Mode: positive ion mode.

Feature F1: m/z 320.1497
LARGE (50-100%): [320.150 [C17H22NO5+ precursor]]
MEDIUM (10-50%): [230.154 [C15H20NO+ (C2H2O4 lost)]; 258.149 [C16H20NO2+ (CH2O3 lost)]]
SMALL (0-10%): [96.080 [C6H10N+]; 111.044 [C6H7O2+]; 113.060 [C6H9O2+]; 123.044 [C7H7O2+]; 151.076 [C9H11O2+]; 193.086 [C11H13O3+]; 202.122 [C13H16NO+]; 202.159 [C14H20N+]; 221.082 [C12H13O4+ (C5H9NO lost)]; 239.091 [C12H15O5+ (C5H7N lost)]; 240.139 [C16H18NO+ (CH4O4 lost)]; 246.149 [C15H20NO2+ (C2H2O3 lost)]; 257.102; 267.087; 276.159 [C16H22NO3+ (CO2 lost)]; 285.096; 302.107; 302.142; 302.177]
ID: Likely formula C17H21NO5 ([M+H]+, ion C17H22NO5+). Observed at 171 s.

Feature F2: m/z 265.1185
LARGE (50-100%): [265.119 [C13H17N2O4+ precursor]]
MEDIUM (10-50%): [229.098 [C13H13N2O2+ (2 H2O lost)]; 247.109 [C13H15N2O3+ (H2O lost)]; 247.145]
SMALL (0-10%): [120.081 [C8H10N+]; 128.071 [C6H10NO2+]; 146.082 [C6H12NO3+]; 156.065 [C7H10NO3+]; 159.081 [C11H11O+]; 174.092 [C11H12NO+ (C2H5NO3 lost)]; 188.092 [C8H14NO4+ (C5H3N lost)]; 202.087 [C12H12NO2+ (CH5NO2 lost)]; 203.119 [C12H15N2O+ (CH2O3 lost)]; 205.014; 219.117; 220.097 [C12H14NO3+ (CH3NO lost)]; 221.129 [C12H17N2O2+ (CO2 lost)]; 229.135; 233.128; 237.125 [C12H17N2O3+ (CO lost)]; 248.091 [C13H14NO4+ (NH3 lost)]; 248.128]
ID: Best ion formula, uncertain: C13H17N2O4+. Observed at 173 s.

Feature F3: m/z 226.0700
LARGE (50-100%): [194.045 [C9H8NO4+ (CH4O lost)]; 226.071 [C10H12NO5+ precursor]]
MEDIUM (10-50%): [109.065 [C7H9O+]; 126.092 [C7H12NO+ (C3O4 lost)]; 176.035 [C9H6NO3+ (CH6O2 lost)]; 184.024 [C7H6NO5+ (C3H6 lost)]; 208.061 [C10H10NO4+ (H2O lost)]]
SMALL (0-10%): [81.070; 108.081 [C7H10N+]; 120.045 [C7H6NO+]; 127.076 [C7H11O2+ (C3HNO3 lost)]; 134.060; 136.040; 138.091; 148.039; 152.071 [C8H10NO2+ (C2H2O3 lost)]; 166.086; 166.123; 180.100; 194.081; 208.096; 208.131]
ID: Likely formula C10H11NO5 ([M+H]+, ion C10H12NO5+). Observed at 173 s.

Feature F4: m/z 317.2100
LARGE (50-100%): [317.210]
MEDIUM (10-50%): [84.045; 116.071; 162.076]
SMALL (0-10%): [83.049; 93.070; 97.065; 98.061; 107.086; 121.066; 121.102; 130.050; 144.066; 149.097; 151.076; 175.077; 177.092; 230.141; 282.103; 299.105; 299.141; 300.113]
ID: Fragments with one fitting formula: 151.076 C9H11O2+, 149.097 C10H13O+, 121.102 C9H13+, 121.066 C8H9O+, 116.071 C5H10NO2+, 107.086 C8H11+, 98.061 C5H8NO+, 97.065 C6H9O+, 93.070 C7H9+, 84.045 C4H6NO+, 83.049 C5H7O+. No formula scored well. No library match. Observed at 174 s.

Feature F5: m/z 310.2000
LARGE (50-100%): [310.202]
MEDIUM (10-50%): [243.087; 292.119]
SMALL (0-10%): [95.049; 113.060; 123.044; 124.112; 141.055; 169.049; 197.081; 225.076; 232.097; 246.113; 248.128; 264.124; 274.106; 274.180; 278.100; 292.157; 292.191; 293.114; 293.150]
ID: Best ion formula, uncertain: C17H28NO4+. Observed at 175 s.

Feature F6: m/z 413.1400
LARGE (50-100%): [136.062 [C5H6N5+ protonated adenine]; 162.041 [C6H4N5O+]; 281.100 [C10H13N6O4+]]
MEDIUM (10-50%): [120.066 [C4H10NO3+]]
SMALL (0-10%): [95.049; 99.044; 111.044; 173.097; 213.092; 229.087; 243.102; 285.113; 313.107; 331.120; 349.132; 350.127; 359.114; 360.112; 377.128; 378.120; 395.145; 396.130]
ID: Likely N6-Threonylcarbamoyladenosine, CC(O)C(NC(=O)Nc1ncnc2c1ncn2C1OC(CO)C(O)C1O)C(=O)O (C15H20N6O8, [M+H]+). Observed at 177 s.
Chance of each structure for C15H20N6O8 [M+H]+: N6-Threonylcarbamoyladenosine, CC(O)C(NC(=O)Nc1ncnc2c1ncn2C1OC(CO)C(O)C1O)C(=O)O: 0.72 | not listed: 0.28

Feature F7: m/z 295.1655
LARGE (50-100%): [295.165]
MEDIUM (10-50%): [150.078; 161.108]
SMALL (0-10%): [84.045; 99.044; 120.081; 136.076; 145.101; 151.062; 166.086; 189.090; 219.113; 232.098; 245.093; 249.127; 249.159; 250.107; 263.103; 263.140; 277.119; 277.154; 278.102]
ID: Best ion formula, uncertain: C15H23N2O4+. Observed at 177 s.

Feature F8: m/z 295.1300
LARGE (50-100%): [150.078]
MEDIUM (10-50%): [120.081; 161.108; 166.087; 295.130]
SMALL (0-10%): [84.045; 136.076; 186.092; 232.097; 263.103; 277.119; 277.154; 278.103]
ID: Likely Glutamylphenylalanine, NC(CCC(=O)NC(Cc1ccccc1)C(=O)O)C(=O)O (C14H18N2O5, [M+H]+). Observed at 179 s.

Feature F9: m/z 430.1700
LARGE (50-100%): [130.159; 173.081 [C8H13O4+]; 331.118 [C18H19O6+ (CH9NO4 lost)]; 349.092 [C17H17O8+ (C2H11NO2 lost)]; 349.129 [C18H21O7+ (CH7NO3 lost)]; 377.126; 395.096; 395.140]
MEDIUM (10-50%): [99.044 [C5H7O2+]; 111.044 [C6H7O2+]; 113.060 [C6H9O2+]; 127.039 [C6H7O3+]; 141.055 [C7H9O3+]; 275.092; 289.108 [C16H17O5+]; 303.122 [C17H19O5+]; 313.108 [C18H17O5+]; 331.081 [C17H15O7+ (C2H13NO3 lost)]; 359.113 [C19H19O7+ (H9NO3 lost)]; 367.099; 367.139 [C18H23O8+ (CH5NO2 lost)]; 377.081]
ID: Ion formula C19H28NO10+; adduct and structure open. Observed at 179 s.

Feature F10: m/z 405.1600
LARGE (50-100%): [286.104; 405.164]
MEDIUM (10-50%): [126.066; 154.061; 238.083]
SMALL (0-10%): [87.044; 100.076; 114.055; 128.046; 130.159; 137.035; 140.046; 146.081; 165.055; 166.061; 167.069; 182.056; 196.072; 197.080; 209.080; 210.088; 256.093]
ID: Ranked ion formulas (unconfirmed): C19H25N4O4S+ (score 0.51, explains 100%). Top candidate: [M+H]+ of C19H24N4O4S. If C19H25N4O4S+: fragments: 238.083 C10H12N3O4+, 196.072 C8H10N3O3+, 166.061 C7H8N3O2+, 154.061 C6H8N3O2+, 146.081 C6H12NO3+, 140.046 C5H6N3O2+, 137.035 C6H5N2O2+, 126.066 C5H8N3O+, 114.055 C5H8NO2+, 100.076 C5H10NO+. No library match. Observed at 180 s.

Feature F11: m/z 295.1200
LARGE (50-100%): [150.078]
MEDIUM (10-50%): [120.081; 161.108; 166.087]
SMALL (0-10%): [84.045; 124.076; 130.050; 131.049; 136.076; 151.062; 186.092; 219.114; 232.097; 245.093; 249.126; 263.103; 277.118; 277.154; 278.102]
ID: Fragments with one fitting formula: 161.108 C10H13N2+, 150.078 C6H8N5+, 120.081 C8H10N+, 84.045 C4H6NO+. No formula scored well. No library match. Observed at 180 s.

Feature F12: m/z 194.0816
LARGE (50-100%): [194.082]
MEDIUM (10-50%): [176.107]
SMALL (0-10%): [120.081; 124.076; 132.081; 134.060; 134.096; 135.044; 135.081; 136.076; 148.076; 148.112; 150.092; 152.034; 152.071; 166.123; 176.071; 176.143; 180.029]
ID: Ion formula C10H12NO3+; adduct and structure open. Observed at 181 s.

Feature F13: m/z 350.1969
LARGE (50-100%): [350.197 [C19H28NO5+ precursor]]
SMALL (0-10%): [83.049 [C5H7O+]; 109.065 [C7H9O+]; 111.044 [C6H7O2+]; 113.060 [C6H9O2+]; 124.076 [C7H10NO+]; 124.112 [C8H14N+]; 125.060 [C7H9O2+]; 135.081 [C9H11O+]; 137.060 [C8H9O2+]; 153.055 [C8H9O3+]; 255.086; 269.102; 288.196 [C18H26NO2+ (CH2O3 lost)]; 297.097; 304.120; 314.140; 315.104; 332.117; 332.153; 332.186 [C19H26NO4+ (H2O lost)]; 333.149]
ID: Best ion formula, uncertain: C19H28NO5+. Observed at 182 s.

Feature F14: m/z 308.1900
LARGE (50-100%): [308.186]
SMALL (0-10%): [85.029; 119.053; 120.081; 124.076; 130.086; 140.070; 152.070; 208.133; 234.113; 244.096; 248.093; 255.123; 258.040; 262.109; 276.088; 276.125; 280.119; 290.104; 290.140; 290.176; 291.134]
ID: Fragments with one fitting formula: 130.086 C6H12NO2+, 120.081 C8H10N+, 85.029 C4H5O2+. No formula scored well. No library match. Observed at 182 s.

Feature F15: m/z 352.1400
LARGE (50-100%): [302.102 [C16H16NO5+ (CH6O2 lost)]; 352.141 [C17H22NO7+ precursor]]
MEDIUM (10-50%): [260.092 [C14H14NO4+ (C3H8O3 lost)]; 274.107 [C15H16NO4+ (C2H6O3 lost)]; 320.111; 334.131]
SMALL (0-10%): [95.049; 136.062; 220.118 [C9H18NO5+]; 288.125; 292.121; 306.136; 306.175; 307.129; 316.119 [C17H18NO5+ (2 H2O lost)]; 316.157; 317.112; 334.093; 334.166; 334.203; 335.123; 335.161]
ID: Likely formula C17H21NO7 ([M+H]+, ion C17H22NO7+). Observed at 185 s.

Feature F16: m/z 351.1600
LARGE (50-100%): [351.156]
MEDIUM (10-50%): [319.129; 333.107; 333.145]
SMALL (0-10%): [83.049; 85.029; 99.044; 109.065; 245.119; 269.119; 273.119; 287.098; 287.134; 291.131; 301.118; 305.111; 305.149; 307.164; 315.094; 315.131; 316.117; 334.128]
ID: Likely calcium adduct ion: CaC16H27N2O4+. Observed at 186 s.

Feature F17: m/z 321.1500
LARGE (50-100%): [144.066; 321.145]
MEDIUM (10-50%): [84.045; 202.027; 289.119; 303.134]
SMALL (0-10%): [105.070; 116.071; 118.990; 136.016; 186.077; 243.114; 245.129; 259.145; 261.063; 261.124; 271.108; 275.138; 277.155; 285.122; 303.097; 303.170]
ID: Fragments with one fitting formula: 144.066 C6H10NO3+, 84.045 C4H6NO+. No formula scored well. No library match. Observed at 186 s.

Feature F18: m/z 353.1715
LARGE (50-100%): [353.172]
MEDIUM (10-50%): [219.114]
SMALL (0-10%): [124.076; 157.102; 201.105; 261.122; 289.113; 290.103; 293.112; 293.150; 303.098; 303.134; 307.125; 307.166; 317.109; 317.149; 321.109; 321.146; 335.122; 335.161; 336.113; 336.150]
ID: Mass differences fit H2O to 335.161, CH4O to 321.146. Fragments with one fitting formula: 124.076 C7H10NO+. No formula scored well. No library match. Observed at 188 s.

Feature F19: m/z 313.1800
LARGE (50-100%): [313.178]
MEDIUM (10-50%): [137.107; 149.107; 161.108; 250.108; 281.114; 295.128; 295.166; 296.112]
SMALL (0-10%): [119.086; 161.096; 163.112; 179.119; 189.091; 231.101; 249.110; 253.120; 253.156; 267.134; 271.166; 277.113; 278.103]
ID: Fragments with one fitting formula: 161.108 C10H13N2+, 149.107 C9H13N2+, 137.107 C8H13N2+, 119.086 C9H11+. No formula scored well. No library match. Observed at 190 s.

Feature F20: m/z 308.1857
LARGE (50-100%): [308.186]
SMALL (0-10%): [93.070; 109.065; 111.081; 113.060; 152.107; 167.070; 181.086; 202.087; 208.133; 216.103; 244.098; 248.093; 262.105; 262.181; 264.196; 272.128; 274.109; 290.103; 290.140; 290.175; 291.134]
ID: Reads as metal adduct ion. Observed at 190 s.

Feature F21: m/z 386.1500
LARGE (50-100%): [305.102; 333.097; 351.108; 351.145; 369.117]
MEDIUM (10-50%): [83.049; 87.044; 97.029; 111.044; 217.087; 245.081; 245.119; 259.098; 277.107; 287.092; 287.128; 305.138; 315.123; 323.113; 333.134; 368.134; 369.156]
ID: Likely calcium adduct ion: CaC16H28NO7+. Observed at 191 s.

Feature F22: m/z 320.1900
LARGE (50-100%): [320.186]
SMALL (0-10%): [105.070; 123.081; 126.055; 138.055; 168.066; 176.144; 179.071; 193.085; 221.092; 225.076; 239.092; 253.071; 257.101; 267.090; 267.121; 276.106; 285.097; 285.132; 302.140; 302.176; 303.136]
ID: Fragments with one fitting formula: 105.070 C8H9+. No formula scored well. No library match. Observed at 191 s.

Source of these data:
Source given for the study: environmental samples
MS platform: Q Exactive
Study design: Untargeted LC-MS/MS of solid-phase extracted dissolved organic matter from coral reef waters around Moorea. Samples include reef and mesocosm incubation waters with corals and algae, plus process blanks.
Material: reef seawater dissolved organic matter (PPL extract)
Setting: coral reef, Moorea
Extract: solid-phase extraction (PPL)
Project: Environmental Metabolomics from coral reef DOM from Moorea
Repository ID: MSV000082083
